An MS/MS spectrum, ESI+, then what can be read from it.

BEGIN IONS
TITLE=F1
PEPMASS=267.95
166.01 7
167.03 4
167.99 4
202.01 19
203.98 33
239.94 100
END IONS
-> Likely inorganic or metal-containing ion. Estimated probability 0.80. Eluted at 56.3 min. Energy setting: 35.

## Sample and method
The study covers: Solanum lycopersicum, Solanum peruvianum, Solanum pennellii, Solanum galapagense
MS platform: LTQ-FT (Thermo Fisher Scientific)
This injection: tissue: fruit; cultivar: LA1777; organism: Solanum habrochaites
Study: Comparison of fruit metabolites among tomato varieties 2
